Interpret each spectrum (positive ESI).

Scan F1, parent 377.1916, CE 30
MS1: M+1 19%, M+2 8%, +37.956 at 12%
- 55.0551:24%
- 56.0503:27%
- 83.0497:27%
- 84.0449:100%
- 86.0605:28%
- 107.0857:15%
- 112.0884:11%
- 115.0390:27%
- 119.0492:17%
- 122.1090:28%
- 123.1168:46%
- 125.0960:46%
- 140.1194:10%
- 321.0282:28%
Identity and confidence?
Candidate ion formulas, none certain: C16H29N2O8+ 0.57. If right, neutral C16H28N2O8, [M+H]+. Assuming C16H29N2O8+: assigned ions: 125.0960 C8H13O+, 119.0492 C8H7O+, 115.0390 C5H7O3+, 107.0857 C8H11+, 86.0605 C4H8NO+, 84.0449 C4H6NO+, 83.0497 C5H7O+, 56.0503 C3H6N+, 55.0551 C4H7+. It comes off at 3.1 min.

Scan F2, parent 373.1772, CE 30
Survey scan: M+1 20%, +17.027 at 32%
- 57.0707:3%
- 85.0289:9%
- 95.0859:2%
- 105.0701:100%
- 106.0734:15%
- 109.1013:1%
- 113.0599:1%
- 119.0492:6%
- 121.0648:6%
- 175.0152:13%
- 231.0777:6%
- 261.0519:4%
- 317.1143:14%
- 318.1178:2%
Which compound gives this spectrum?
Losses from the precursor: C4H8 to 317.1143. Low-mass fragments fit 121.0648 C8H9O+, 105.0701 C8H9+, 85.0289 C4H5O2+. Candidate ion formulas, none certain: C23H26NaO3+ 0.15. It comes off at 2.8 min.

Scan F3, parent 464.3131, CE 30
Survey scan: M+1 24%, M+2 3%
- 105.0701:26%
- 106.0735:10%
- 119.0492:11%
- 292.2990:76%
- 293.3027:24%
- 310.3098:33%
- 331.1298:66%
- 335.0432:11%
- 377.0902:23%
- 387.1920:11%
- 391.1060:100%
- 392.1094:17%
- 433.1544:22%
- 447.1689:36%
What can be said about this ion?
Best ion formula, uncertain: C23H47NO6P+. The call may need more than this one scan. Much of the strong signal is not assigned to this ion. It comes off at 3.2 min.

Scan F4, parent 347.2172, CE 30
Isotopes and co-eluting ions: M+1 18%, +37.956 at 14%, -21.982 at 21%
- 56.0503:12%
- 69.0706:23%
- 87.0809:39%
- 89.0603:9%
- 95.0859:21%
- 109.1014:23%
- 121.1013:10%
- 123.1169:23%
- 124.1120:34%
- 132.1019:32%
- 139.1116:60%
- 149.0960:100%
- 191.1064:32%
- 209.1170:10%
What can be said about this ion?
Candidate ion formulas, none certain: C16H31N2O6+ 0.68. If right, neutral C16H30N2O6, [M+H]+. Assuming C16H31N2O6+: peaks explained: 149.0960 C10H13O+, 139.1116 C9H15O+, 132.1019 C6H14NO2+, 124.1120 C8H14N+, 121.1013 C9H13+, 109.1014 C8H13+, 95.0859 C7H11+, 89.0603 C4H9O2+, 87.0809 C5H11O+, 69.0706 C5H9+, 56.0503 C3H6N+. It comes off at 3.0 min.

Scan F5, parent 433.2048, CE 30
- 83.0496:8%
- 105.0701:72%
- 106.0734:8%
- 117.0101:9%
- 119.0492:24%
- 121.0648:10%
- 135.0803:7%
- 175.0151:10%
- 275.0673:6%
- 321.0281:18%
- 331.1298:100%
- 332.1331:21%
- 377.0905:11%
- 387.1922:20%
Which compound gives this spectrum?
Low-mass fragments fit 121.0648 C8H9O+, 105.0701 C8H9+, 83.0496 C5H7O+. The spectrum may be mixed. It comes off at 3.0 min.

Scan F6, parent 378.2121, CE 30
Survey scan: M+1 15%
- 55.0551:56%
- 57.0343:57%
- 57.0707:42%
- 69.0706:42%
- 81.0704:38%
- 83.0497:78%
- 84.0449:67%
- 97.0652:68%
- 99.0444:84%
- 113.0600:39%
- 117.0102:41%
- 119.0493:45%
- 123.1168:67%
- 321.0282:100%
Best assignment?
Low-mass fragments fit 113.0600 C6H9O2+, 99.0444 C5H7O2+, 97.0652 C6H9O+, 84.0449 C4H6NO+, 83.0497 C5H7O+, 81.0704 C6H9+, 69.0706 C5H9+. Commonly read as 84.0449 (glutamate or glutamine fragment), though other structures fit. It comes off at 3.0 min.

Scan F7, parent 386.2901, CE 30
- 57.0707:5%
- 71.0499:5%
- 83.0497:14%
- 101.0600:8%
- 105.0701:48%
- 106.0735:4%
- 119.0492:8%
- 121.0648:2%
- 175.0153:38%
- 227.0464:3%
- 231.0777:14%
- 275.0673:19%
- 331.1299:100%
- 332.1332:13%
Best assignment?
Low-mass fragments fit 105.0701 C8H9+, 101.0600 C5H9O2+, 83.0497 C5H7O+, 71.0499 C4H7O+. The spectrum may be mixed. It comes off at 3.0 min.

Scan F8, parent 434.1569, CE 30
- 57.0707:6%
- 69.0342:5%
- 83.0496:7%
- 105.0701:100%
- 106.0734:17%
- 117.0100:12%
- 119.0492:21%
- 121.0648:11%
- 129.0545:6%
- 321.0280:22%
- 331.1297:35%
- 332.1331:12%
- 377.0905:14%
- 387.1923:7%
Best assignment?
Low-mass fragments fit 129.0545 C6H9O3+, 121.0648 C8H9O+, 105.0701 C8H9+, 83.0496 C5H7O+, 69.0342 C4H5O+. The spectrum may be mixed. It comes off at 3.2 min.

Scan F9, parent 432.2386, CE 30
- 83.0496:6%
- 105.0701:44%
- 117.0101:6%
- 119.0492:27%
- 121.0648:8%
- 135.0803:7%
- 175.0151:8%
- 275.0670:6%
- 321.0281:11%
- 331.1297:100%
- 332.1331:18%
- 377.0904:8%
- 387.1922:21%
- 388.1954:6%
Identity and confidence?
Low-mass fragments fit 121.0648 C8H9O+, 105.0701 C8H9+, 83.0496 C5H7O+. The spectrum may be mixed. It comes off at 2.9 min.

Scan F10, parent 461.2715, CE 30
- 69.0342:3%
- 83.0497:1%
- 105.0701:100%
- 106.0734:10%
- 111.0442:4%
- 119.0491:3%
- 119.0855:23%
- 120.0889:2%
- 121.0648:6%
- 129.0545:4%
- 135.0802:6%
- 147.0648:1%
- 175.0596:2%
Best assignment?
Low-mass fragments fit 121.0648 C8H9O+, 119.0855 C9H11+, 105.0701 C8H9+. The spectrum may be mixed. It comes off at 3.2 min.

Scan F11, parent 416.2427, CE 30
- 105.0701:100% = C8H9+
- 106.0734:10%
- 119.0492:2%
- 119.0855:17% = C9H11+
- 120.0889:2%
- 121.0648:2%
Best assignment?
C24H34NO5+; most likely C24H30O5 as [M+NH4]+. No structure assigned. The spectrum may be mixed. It comes off at 3.1 min.

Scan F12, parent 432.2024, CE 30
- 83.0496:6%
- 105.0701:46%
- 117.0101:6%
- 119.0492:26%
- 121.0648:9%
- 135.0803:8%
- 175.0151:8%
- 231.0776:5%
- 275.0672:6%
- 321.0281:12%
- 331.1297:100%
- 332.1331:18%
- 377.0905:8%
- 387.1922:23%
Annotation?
Low-mass fragments fit 121.0648 C8H9O+, 105.0701 C8H9+, 83.0496 C5H7O+. The spectrum may be mixed. It comes off at 2.9 min.

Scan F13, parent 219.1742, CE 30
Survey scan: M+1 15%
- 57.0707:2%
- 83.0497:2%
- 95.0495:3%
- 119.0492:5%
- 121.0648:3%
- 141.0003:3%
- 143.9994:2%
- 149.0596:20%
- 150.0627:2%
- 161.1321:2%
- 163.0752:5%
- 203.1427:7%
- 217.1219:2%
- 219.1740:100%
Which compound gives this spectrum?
C15H23O+; most likely C15H22O as [M+H]+. No structure assigned. It comes off at 3.0 min.

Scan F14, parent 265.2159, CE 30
- 57.0343:3%
- 69.0342:5% = C4H5O+
- 69.0706:2%
- 81.0340:5% = C5H5O+
- 83.0496:4%
- 95.0495:3%
- 95.0859:2%
- 109.1014:3%
- 111.1170:2%
- 113.0598:6% = C6H9O2+
- 119.0492:100% = C8H7O+
- 121.0648:4%
- 137.0595:3%
- 151.1478:2%
What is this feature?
Best ion formula, uncertain: C17H29O2+. The spectrum may be mixed. It comes off at 3.1 min.
Structure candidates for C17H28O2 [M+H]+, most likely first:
  3,7,11-Trimethyl-2,6,10-dodecatrienyl acetate, CC(=O)OCC=C(C)CCC=C(C)CCC=C(C)C: 0.25
  Guaiol acetate, CC(=O)OC(C)(C)C1CCC(C)C2=C(C1)C(C)CC2: 0.05
  other: 0.70

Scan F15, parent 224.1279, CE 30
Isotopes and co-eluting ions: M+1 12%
- 57.0707:36% = C4H9+
- 58.0659:14% = C3H8N+
- 93.0702:16% = C7H9+
- 95.0858:12% = C7H11+
- 105.0337:19% = C7H5O+
- 109.1013:15% = C8H13+
- 119.0491:11% = C8H7O+
- 121.0648:17% = C8H9O+
- 121.1011:12% = C9H13+
- 149.1322:11% = C11H17+ (loss of CHNO3)
- 165.0543:48% = C9H9O3+ (loss of C3H9N)
- 165.0695:25%
- 197.0957:100%
- 224.1276:100% = precursor
Annotation?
Best ion formula, uncertain: C12H18NO3+. It comes off at 3.1 min.

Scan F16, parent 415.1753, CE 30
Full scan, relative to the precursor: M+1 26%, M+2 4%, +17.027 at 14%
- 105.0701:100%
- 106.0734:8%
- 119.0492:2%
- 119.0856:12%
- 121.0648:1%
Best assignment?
Low-mass fragments fit 119.0856 C9H11+, 105.0701 C8H9+. It comes off at 3.3 min.

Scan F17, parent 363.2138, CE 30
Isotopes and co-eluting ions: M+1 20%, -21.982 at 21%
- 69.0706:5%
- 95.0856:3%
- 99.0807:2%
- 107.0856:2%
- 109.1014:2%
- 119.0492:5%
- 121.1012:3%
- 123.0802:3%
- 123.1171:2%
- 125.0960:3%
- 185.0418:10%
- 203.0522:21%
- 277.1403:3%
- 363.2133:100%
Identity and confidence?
Low-mass fragments fit 125.0960 C8H13O+, 121.1012 C9H13+, 109.1014 C8H13+, 107.0856 C8H11+, 99.0807 C6H11O+, 95.0856 C7H11+, 69.0706 C5H9+. It comes off at 3.2 min.

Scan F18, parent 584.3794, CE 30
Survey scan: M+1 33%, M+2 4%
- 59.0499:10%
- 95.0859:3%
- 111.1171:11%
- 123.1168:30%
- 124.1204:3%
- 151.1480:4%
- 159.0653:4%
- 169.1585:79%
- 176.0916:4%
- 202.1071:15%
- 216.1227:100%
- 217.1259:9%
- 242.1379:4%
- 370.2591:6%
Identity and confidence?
Candidate ion formulas, none certain: C31H54NO9+ 0.80. Assuming C31H54NO9+: fragment formulas: 370.2591 C20H36NO5+, 216.1227 C10H18NO4+, 202.1071 C9H16NO4+, 169.1585 C11H21O+, 159.0653 C7H11O4+, 151.1480 C11H19+, 111.1171 C8H15+, 59.0499 C3H7O+. It comes off at 2.9 min.

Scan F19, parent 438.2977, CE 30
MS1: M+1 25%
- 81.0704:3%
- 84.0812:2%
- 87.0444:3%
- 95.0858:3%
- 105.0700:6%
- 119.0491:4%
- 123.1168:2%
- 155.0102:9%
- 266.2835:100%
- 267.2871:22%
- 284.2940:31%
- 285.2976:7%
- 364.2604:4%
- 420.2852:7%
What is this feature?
The ion is C21H45NO6P+. It comes off at 3.2 min.

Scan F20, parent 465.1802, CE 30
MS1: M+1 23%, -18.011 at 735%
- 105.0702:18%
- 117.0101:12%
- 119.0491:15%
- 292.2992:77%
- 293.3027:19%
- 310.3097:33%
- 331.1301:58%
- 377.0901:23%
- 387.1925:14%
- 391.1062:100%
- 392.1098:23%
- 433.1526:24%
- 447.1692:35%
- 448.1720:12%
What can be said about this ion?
Low-mass fragments fit 105.0702 C8H9+. It comes off at 3.2 min.

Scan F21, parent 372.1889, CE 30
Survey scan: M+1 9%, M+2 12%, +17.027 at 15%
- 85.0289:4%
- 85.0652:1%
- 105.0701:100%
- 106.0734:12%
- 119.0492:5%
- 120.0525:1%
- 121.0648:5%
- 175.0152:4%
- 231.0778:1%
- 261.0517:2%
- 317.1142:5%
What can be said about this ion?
Low-mass fragments fit 121.0648 C8H9O+, 105.0701 C8H9+. Candidate ion formulas, none certain: C18H27N3NaO4+ 0.09. It comes off at 2.9 min.

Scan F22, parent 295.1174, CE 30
- 57.0343:30% = C3H5O+
- 69.0342:100% = C4H5O+
- 83.0496:54% = C5H7O+
- 93.0702:26% = C7H9+
- 95.0859:29% = C7H11+
- 97.0651:27% = C6H9O+
- 101.0236:32% = C4H5O3+
- 109.1013:41% = C8H13+
- 111.0442:75% = C6H7O2+
- 119.0492:58% = C8H7O+
- 121.0648:83% = C8H9O+
- 123.0804:39% = C8H11O+
- 129.0546:40% = C6H9O3+
- 133.0647:27% = C9H9O+
Best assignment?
C15H19O6+; most likely C15H18O6 as [M+H]+. No structure assigned. The spectrum may be mixed. It comes off at 3.2 min.

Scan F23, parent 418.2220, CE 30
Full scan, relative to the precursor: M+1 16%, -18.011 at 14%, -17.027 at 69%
- 69.0342:1%
- 105.0701:100% = C8H9+
- 106.0734:50%
- 107.0767:4%
- 111.0441:1%
- 119.0492:6% = C8H7O+
- 119.0855:13% = C9H11+
- 120.0888:8%
- 121.0648:3%
- 129.0546:1%
- 135.0802:1%
What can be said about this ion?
Best ion formula, uncertain: C23H32NO6+. It comes off at 3.2 min.
Structure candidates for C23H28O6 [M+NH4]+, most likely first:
  Cc1ccc(C2OC(C(O)CO)C3OC(c4ccc(C)cc4)OC(C)C3O2)cc1 (in silico): 0.08
  Cc1ccc(C2COC3COC(c4ccc(C)cc4)OC3C(C(O)CO)O2)cc1: 0.04
  Cc1ccc(C2OC3COC(c4ccc(C)c(C)c4)OC3C(C(O)CO)O2)cc1: 0.04
  other: 0.84

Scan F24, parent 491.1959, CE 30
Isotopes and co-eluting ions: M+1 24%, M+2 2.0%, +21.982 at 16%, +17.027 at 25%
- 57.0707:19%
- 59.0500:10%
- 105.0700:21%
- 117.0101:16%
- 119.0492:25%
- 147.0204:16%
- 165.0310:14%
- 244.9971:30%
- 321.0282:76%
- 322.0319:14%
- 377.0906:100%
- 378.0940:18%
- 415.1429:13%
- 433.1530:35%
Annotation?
Low-mass fragments fit 105.0700 C8H9+. It comes off at 3.0 min.

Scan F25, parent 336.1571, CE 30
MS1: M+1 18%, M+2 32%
- 56.0503:1%
- 81.0703:2%
- 119.0491:1%
- 123.0805:1%
- 123.1168:15%
- 124.1120:28% = C8H14N+
- 125.1154:2%
- 136.0522:100% = C5H11ClNO+
- 137.0555:5%
- 138.0492:14%
- 162.0676:3%
- 242.1380:10%
- 243.1417:1%
- 336.1566:5% = precursor
Best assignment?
Best ion formula, uncertain: C15H27ClNO5+. It comes off at 2.8 min.
Structure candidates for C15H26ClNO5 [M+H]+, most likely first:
  CC1(C)CC(OC(=O)CCC(=O)O)CC(C)(C)N1OCCCl (in silico): 0.15
  other: 0.85

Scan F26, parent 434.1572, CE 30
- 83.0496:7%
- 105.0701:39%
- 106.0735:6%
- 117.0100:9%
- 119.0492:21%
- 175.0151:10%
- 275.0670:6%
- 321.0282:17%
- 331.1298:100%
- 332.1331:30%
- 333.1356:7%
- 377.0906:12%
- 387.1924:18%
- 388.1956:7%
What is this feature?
Low-mass fragments fit 105.0701 C8H9+, 83.0496 C5H7O+. The spectrum may be mixed. It comes off at 2.8 min.

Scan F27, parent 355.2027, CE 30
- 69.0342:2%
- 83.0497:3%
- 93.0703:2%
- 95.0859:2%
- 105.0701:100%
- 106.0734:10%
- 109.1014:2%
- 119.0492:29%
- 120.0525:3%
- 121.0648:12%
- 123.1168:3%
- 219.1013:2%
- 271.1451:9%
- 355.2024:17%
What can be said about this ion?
Low-mass fragments fit 121.0648 C8H9O+, 105.0701 C8H9+. Candidate ion formulas, none certain: C21H27N2O3+ 0.11. The spectrum may be mixed. It comes off at 3.0 min.

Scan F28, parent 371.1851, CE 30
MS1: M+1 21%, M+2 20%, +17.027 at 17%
- 83.0498:1%
- 85.0289:6% = C4H5O2+
- 97.0651:1%
- 105.0701:100% = C8H9+
- 106.0734:11%
- 111.0442:1%
- 119.0492:12% = C8H7O+
- 120.0524:2%
- 121.0649:4% = C8H9O+
- 175.0152:2%
- 191.1064:1%
- 317.1142:2%
Best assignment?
C22H27O5+; most likely C22H26O5 as [M+H]+. No structure assigned. It comes off at 3.1 min.

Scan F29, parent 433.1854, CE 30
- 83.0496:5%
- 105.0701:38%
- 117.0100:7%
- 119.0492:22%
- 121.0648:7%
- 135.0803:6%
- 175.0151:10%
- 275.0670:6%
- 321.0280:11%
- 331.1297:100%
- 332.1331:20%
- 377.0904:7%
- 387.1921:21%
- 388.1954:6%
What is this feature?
Low-mass fragments fit 121.0648 C8H9O+, 105.0701 C8H9+, 83.0496 C5H7O+. The spectrum may be mixed. It comes off at 2.9 min.

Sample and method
Organism: Cricetulus griseus
MS platform: Thermo Q Exactive Orbitrap
Run details: material: Golgi membrane from CHO cells; extract: acidified chloroform/methanol (1:2); chromatography: Reversed phase; ACQUITY BEH C8 column (2.1 × 100 mm, 1.7 µm); Golgi membrane sample
Dataset: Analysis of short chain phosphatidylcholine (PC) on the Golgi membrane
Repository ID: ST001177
